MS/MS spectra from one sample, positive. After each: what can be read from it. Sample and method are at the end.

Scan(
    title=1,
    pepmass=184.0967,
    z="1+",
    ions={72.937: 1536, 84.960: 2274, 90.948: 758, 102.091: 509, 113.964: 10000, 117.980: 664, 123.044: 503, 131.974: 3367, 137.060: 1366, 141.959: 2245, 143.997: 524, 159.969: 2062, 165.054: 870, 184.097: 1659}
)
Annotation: Ion formula probably C9H14NO3+. Possibly formed in the source. Much of the strong signal is not assigned to this ion. tR 38 s.

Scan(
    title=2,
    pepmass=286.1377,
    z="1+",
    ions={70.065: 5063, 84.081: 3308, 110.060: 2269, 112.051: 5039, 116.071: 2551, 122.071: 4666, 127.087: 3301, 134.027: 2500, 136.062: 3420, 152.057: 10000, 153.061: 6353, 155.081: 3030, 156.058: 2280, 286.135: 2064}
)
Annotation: Low-mass fragments fit 116.071 C5H10NO2+, 84.081 C5H10N+, 70.065 C4H8N+. tR 22 s.

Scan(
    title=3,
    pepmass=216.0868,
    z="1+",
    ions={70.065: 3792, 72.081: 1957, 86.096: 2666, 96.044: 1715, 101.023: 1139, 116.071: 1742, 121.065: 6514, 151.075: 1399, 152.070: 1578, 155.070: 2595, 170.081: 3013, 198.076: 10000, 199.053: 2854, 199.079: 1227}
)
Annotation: Likely Succinyl-L-proline, O=C(O)CCC(=O)N1CCCC1C(=O)O (C9H13NO5, [M+H]+). Likely class: Carboxylic acids and derivatives. tR 43 s.
Peak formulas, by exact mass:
70.065 = C4H8N+ pyrrolinium (proline/pyrrolidine immonium)
72.081 = C4H10N+
86.096 = C5H12N+
96.044 = C5H6NO+
101.023 = C4H5O3+ (piece *C(=O)CCC(=O)O)
116.071 = C5H10NO2+ (piece *N1CCCC1C(=O)O)
121.065 = C8H9O+ loss of CH5NO4
152.070 = C8H10NO2+ loss of CH2O2 + H2O
155.070 = C8H11O3+ loss of CH3NO2
170.081 = C8H12NO3+ loss of CH2O2
198.076 = C9H12NO4+ loss of H2O
Candidates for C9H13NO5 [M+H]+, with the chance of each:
Succinyl-L-proline, O=C(O)CCC(=O)N1CCCC1C(=O)O, p=0.72
not listed, p=0.28

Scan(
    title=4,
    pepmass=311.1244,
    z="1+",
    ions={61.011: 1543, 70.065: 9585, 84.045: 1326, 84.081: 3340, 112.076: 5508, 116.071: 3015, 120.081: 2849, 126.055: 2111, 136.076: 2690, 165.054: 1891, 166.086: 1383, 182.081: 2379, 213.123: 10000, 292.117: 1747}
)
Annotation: Tentatively Glutamyltyrosine, NC(CCC(=O)NC(Cc1ccc(O)cc1)C(=O)O)C(=O)O or a related isomer (C14H18N2O6, [M+H]+). A better scan would help confirm this. tR 31 s.
Peak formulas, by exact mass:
70.065 = C4H8N+
84.045 = C4H6NO+
84.081 = C5H10N+
112.076 = C6H10NO+
116.071 = C5H10NO2+
120.081 = C8H10N+
126.055 = C6H8NO2+
136.076 = C8H10NO+
165.054 = C9H9O3+
166.086 = C9H12NO2+
182.081 = C9H12NO3+
213.123 = C10H17N2O3+ loss of C4H2O3
Candidates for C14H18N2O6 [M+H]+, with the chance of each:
Glutamyltyrosine, NC(CCC(=O)NC(Cc1ccc(O)cc1)C(=O)O)C(=O)O, p=0.45
not listed, p=0.55

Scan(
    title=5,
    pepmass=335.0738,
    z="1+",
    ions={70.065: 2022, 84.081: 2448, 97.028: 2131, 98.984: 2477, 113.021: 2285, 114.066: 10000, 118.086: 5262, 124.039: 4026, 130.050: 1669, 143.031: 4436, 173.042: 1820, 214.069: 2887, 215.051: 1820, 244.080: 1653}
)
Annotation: Low-mass fragments fit 130.050 C5H8NO3+, 118.086 C5H12NO2+, 97.028 C5H5O2+, 84.081 C5H10N+, 70.065 C4H8N+. tR 19 s.

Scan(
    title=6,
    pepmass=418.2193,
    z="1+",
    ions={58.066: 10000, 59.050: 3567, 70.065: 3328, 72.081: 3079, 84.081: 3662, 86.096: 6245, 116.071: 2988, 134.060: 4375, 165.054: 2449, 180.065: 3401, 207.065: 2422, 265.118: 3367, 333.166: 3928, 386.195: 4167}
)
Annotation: Low-mass fragments fit 116.071 C5H10NO2+, 86.096 C5H12N+, 84.081 C5H10N+, 72.081 C4H10N+, 70.065 C4H8N+, 59.050 C3H7O+, 58.066 C3H8N+. tR 40 s.

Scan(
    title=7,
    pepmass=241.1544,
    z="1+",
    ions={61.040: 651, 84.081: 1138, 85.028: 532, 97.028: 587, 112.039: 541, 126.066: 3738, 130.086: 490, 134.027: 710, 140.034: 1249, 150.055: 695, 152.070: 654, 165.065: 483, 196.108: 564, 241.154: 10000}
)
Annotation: Ion formula probably C12H21N2O3+. tR 20 s.
Peak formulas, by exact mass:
84.081 = C5H10N+
85.028 = C4H5O2+
97.028 = C5H5O2+
112.039 = C5H6NO2+
130.086 = C6H12NO2+
140.034 = C6H6NO3+
152.070 = C8H10NO2+ loss of C4H11NO
196.108 = C11H16O3+•
241.154 = precursor

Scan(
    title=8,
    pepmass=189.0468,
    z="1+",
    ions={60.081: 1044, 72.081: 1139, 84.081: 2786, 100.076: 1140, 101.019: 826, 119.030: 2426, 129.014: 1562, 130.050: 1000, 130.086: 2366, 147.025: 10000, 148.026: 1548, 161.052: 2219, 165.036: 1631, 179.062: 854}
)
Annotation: Mass differences fit CO to 161.052. Low-mass fragments fit 130.050 C5H8NO3+. tR 18 s.

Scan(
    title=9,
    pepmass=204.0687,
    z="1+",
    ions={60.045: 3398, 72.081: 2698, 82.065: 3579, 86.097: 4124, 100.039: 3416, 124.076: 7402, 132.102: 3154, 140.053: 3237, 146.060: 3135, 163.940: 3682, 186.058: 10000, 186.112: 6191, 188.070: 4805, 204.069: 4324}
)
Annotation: Likely formula C8H13NO3S ([M+H]+, ion C8H14NO3S+). tR 49 s.
Peak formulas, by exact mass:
60.045 = C2H6NO+
72.081 = C4H10N+
82.065 = C5H8N+
86.097 = C5H12N+
100.039 = C4H6NO2+
124.076 = C7H10NO+ loss of CH4O2S
132.102 = C6H14NO2+ loss of C2OS
140.053 = C7H10NS+ loss of CH2O2 + H2O
186.058 = C8H12NO2S+ loss of H2O
204.069 = precursor

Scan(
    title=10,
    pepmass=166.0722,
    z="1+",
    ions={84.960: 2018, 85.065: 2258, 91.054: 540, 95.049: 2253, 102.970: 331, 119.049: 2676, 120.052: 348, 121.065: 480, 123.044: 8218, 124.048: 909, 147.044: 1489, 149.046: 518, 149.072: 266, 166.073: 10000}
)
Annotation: Ion formula probably C6H8N5O+. tR 23 s.

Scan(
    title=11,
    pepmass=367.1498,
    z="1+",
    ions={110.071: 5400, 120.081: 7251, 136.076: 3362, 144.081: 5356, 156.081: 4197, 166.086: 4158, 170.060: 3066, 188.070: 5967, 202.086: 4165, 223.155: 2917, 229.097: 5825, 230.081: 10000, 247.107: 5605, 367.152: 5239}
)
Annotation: [M+H]+ of C17H22N2O7; best candidate, uncertain: Tryptophan 2-C-mannoside, NC(Cc1c(C2OC(CO)C(O)C(O)C2O)[nH]c2ccccc12)C(=O)O. tR 30 s.
Peak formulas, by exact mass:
120.081 = C8H10N+
136.076 = C8H10NO+
144.081 = C10H10N+
156.081 = C11H10N+
166.086 = C9H12NO2+
170.060 = C11H8NO+
188.070 = C11H10NO2+
202.086 = C12H12NO2+
223.155 = C13H21NO2+•
229.097 = C13H13N2O2+
230.081 = C13H12NO3+
247.107 = C13H15N2O3+
367.152 = precursor
Candidates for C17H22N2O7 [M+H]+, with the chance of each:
Tryptophan 2-C-mannoside, NC(Cc1c(C2OC(CO)C(O)C(O)C2O)[nH]c2ccccc12)C(=O)O, p=0.52
1-beta-D-Glucopyranosyl-L-tryptophan, NC(Cc1cn(C2OC(CO)C(O)C(O)C2O)c2ccccc12)C(=O)O, p=0.12
O=C(O)C1Cc2c([nH]c3ccccc23)C(C(O)C(O)C(O)C(O)CO)N1, p=0.07
NC(Cc1c[nH]c2ccccc12)C(=O)OC1C(O)OC(CO)C(O)C1O, p=0.03
not listed, p=0.26

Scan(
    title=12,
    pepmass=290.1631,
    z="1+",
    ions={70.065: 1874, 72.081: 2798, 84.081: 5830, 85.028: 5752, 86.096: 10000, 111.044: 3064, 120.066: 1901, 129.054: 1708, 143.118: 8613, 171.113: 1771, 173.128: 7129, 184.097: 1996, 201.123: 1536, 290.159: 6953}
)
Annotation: Low-mass fragments fit 86.096 C5H12N+, 85.028 C4H5O2+, 84.081 C5H10N+, 72.081 C4H10N+, 70.065 C4H8N+. tR 35 s.

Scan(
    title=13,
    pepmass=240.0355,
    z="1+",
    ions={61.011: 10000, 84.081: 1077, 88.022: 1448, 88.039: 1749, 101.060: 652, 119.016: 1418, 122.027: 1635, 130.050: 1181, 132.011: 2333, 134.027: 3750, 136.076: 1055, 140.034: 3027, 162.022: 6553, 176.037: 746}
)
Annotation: Ion formula probably C7H14NO4S2+. Likely class: Carboxylic acids and derivatives. tR 27 s.
Peak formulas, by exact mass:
61.011 = C2H5S+
84.081 = C5H10N+
88.022 = C3H6NS+
88.039 = C3H6NO2+
101.060 = C5H9O2+
119.016 = C4H7O2S+
122.027 = C3H8NO2S+
130.050 = C5H8NO3+
132.011 = C4H6NO2S+
134.027 = C4H8NO2S+
140.034 = C6H6NO3+
162.022 = C5H8NO3S+ loss of C2H6OS
176.037 = C6H10NO3S+ loss of CH4OS
Candidates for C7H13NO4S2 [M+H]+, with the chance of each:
CSC[S+]([O-])CC(NC(C)=O)C(=O)O (in silico), p=0.11
not listed, p=0.89

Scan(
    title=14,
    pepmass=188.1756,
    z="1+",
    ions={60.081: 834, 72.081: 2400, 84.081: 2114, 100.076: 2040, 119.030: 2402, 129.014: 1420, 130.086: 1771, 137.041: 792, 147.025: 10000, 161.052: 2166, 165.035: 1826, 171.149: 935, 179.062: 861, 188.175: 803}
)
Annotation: [M+H]+ of C9H21N3O; best candidate, uncertain: N1-Acetylspermidine, CC(=O)NCCCNCCCCN. Much of the strong signal is not assigned to this ion. tR 16 s.

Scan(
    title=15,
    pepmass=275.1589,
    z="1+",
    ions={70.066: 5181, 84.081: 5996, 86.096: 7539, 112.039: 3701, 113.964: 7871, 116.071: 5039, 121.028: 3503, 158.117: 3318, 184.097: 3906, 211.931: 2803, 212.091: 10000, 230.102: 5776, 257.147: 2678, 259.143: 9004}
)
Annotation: Mass differences fit C2H7N to 230.102, C3H9NO2 to 184.097. Low-mass fragments fit 116.071 C5H10NO2+, 112.039 C5H6NO2+, 86.096 C5H12N+, 84.081 C5H10N+, 70.066 C4H8N+. tR 43 s.

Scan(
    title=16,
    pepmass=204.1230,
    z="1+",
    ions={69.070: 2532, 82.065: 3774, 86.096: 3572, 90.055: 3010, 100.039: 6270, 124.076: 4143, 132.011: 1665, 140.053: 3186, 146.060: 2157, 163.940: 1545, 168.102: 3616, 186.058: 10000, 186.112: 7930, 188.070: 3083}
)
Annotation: Composition C9H18NO4+; not identified further. tR 46 s.
Peak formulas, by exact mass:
69.070 = C5H9+
82.065 = C5H8N+
86.096 = C5H12N+
90.055 = C3H8NO2+
100.039 = C4H6NO2+
124.076 = C7H10NO+ loss of C2H8O3
168.102 = C9H14NO2+ loss of 2 H2O
186.112 = C9H16NO3+ loss of H2O

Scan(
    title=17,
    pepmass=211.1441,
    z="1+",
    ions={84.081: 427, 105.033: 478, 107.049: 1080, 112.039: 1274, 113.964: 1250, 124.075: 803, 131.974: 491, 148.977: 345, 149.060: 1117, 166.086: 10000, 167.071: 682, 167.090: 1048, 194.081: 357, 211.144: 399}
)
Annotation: Likely formula C11H15NO2 ([M+NH4]+, ion C11H19N2O2+). tR 50 s.
Peak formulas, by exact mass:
84.081 = C5H10N+
105.033 = C7H5O+
107.049 = C7H7O+
112.039 = C5H6NO2+ loss of C6H13N
124.075 = C7H10NO+ loss of C4H9NO
166.086 = C9H12NO2+ loss of C2H7N
211.144 = precursor

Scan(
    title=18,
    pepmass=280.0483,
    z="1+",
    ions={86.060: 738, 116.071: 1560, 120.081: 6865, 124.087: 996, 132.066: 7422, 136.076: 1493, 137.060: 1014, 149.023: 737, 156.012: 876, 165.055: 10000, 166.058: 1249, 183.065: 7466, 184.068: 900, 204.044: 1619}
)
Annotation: Ion formula probably C9H14NO7S+. A better scan would help confirm this. tR 48 s.
Peak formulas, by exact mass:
137.060 = C8H9O2+
149.023 = C8H5O3+
156.012 = C6H6NO2S+
183.065 = C9H11O4+ loss of H3NO3S

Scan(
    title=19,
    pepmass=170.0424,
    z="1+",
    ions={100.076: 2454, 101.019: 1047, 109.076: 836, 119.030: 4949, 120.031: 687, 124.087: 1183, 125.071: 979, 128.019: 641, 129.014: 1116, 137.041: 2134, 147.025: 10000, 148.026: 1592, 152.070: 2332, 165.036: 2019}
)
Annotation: Ion formula probably C5H9NNaO4+. The call may need more than this one scan. Much of the strong signal is not assigned to this ion. tR 17 s.

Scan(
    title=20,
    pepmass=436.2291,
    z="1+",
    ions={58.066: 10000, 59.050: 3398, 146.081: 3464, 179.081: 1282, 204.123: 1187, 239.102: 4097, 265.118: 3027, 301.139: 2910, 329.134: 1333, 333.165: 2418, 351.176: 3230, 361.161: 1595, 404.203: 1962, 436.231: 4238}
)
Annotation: Ranked ion formulas (unconfirmed): C18H34N3O9+ (90% of fragment height). Mass differences fit CH4O to 404.203. Low-mass fragments fit 146.081 C6H12NO3+, 59.050 C3H7O+, 58.066 C3H8N+. tR 25 s.

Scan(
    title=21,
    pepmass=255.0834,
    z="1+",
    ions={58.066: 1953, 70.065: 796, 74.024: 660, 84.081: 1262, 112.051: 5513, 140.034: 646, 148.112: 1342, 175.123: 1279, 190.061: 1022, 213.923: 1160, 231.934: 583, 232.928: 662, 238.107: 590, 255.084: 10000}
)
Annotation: Low-mass fragments fit 84.081 C5H10N+, 74.024 C2H4NO2+. tR 45 s.

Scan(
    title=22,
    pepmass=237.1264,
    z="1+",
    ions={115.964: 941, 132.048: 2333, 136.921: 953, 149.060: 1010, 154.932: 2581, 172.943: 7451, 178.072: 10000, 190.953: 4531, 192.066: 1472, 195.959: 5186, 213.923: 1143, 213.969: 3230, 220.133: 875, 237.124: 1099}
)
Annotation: Not annotated. tR 47 s.

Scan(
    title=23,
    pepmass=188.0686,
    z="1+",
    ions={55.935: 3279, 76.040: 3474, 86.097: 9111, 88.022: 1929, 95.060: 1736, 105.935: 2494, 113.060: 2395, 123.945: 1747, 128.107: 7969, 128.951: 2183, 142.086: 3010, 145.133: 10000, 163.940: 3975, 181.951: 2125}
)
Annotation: Low-mass fragments fit 95.060 C5H7N2+, 76.040 C2H6NO2+. tR 51 s.

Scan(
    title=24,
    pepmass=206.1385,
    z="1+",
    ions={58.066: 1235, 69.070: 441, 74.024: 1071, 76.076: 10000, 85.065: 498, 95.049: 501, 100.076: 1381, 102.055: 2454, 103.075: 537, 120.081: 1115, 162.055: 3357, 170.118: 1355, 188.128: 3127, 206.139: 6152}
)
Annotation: Likely Dexpanthenol, CC(C)(CO)C(O)C(=O)NCCCO (C9H19NO4, [M+H]+). Likely class: Fatty Acyls. tR 35 s.
Peak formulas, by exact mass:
58.066 = C3H8N+
69.070 = C5H9+
74.024 = C2H4NO2+
76.076 = C3H10NO+
85.065 = C5H9O+
95.049 = C6H7O+
100.076 = C5H10NO+
102.055 = C4H8NO2+ (piece *C(=O)NCCCO)
103.075 = C5H11O2+ (piece *C(O)C(C)(C)CO)
120.081 = C8H10N+ loss of CH10O4
170.118 = C9H16NO2+ loss of 2 H2O
188.128 = C9H18NO3+ loss of H2O
206.139 = precursor
Candidates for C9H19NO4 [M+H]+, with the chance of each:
Dexpanthenol, CC(C)(CO)C(O)C(=O)NCCCO, p=0.79
not listed, p=0.21

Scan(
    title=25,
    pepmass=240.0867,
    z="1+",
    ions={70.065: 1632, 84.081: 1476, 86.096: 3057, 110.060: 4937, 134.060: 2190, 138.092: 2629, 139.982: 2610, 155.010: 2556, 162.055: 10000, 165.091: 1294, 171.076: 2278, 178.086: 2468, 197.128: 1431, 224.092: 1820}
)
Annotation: Ion formula probably C11H14NO5+. tR 47 s.
Peak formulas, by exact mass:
70.065 = C4H8N+
84.081 = C5H10N+
110.060 = C6H8NO+
134.060 = C8H8NO+
138.092 = C8H12NO+
162.055 = C9H8NO2+ loss of C2H6O3
165.091 = C10H13O2+ loss of CHNO3
178.086 = C10H12NO2+ loss of CH2O3
Candidates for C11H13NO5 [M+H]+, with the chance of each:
monocillinol B, C=C1OC2C=C(C(=O)OC)CC(O)C2NC1=O, p=0.19
monocillinol A, C=C1OC2CC(C(=O)OC)=CC(O)C2NC1=O, p=0.05
COC1=CC(C(=O)C(=O)O)=CN(C)C12OC2C (in silico), p=0.05
not listed, p=0.71

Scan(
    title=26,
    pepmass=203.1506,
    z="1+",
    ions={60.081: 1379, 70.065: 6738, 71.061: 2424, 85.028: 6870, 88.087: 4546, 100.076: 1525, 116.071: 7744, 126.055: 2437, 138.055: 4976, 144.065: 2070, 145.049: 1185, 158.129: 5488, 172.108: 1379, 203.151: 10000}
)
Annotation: Likely formula C8H18N4O2 ([M+H]+, ion C8H19N4O2+). Likely class: Carboxylic acids and derivatives. tR 18 s.
Peak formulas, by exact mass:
60.081 = C3H10N+
70.065 = C4H8N+
71.061 = C3H7N2+
85.028 = C4H5O2+
88.087 = C3H10N3+
100.076 = C5H10NO+
116.071 = C5H10NO2+ loss of C3H9N3
158.129 = C7H16N3O+ loss of CH3NO
172.108 = C7H14N3O2+ loss of CH5N
203.151 = precursor
Candidates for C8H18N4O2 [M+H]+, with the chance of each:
Symmetric dimethylarginine, CN=C(NC)NCCCC(N)C(=O)O, p=0.22
not listed, p=0.78

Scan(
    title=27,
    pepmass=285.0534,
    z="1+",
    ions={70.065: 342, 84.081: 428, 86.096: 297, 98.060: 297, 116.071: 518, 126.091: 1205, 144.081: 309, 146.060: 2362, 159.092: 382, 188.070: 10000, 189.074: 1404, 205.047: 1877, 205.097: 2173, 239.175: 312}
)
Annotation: Likely 3-(1H-indol-3-yl)-2-(sulfoamino)propanoic acid, O=C(O)C(Cc1c[nH]c2ccccc12)NS(=O)(=O)O (C11H12N2O5S, [M+H]+). tR 50 s.
Peak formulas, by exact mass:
84.081 = C5H10N+
116.071 = C5H10NO2+
146.060 = C9H8NO+
188.070 = C11H10NO2+ (piece *C(Cc1c[nH]c2ccccc12)C(=O)O)
205.097 = C11H13N2O2+ (piece *NC(Cc1c[nH]c2ccccc12)C(=O)O)
Candidates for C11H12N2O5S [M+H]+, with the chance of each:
3-(1H-indol-3-yl)-2-(sulfoamino)propanoic acid, O=C(O)C(Cc1c[nH]c2ccccc12)NS(=O)(=O)O, p=0.73
not listed, p=0.27

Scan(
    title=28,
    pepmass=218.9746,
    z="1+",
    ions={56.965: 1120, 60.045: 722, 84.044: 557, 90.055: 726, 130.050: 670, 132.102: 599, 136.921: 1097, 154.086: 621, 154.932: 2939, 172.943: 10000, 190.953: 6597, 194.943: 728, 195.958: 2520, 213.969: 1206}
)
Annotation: Reads as inorganic or metal-containing ion. tR 46 s.

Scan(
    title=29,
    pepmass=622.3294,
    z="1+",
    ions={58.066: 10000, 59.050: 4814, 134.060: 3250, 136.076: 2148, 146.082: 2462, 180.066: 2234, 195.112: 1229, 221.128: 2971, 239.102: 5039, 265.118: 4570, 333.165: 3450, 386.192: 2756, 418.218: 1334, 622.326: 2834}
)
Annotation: Low-mass fragments fit 146.082 C6H12NO3+, 59.050 C3H7O+, 58.066 C3H8N+. tR 36 s.

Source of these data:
Source: Mus musculus
Acquired on: Q Exactive
Preparation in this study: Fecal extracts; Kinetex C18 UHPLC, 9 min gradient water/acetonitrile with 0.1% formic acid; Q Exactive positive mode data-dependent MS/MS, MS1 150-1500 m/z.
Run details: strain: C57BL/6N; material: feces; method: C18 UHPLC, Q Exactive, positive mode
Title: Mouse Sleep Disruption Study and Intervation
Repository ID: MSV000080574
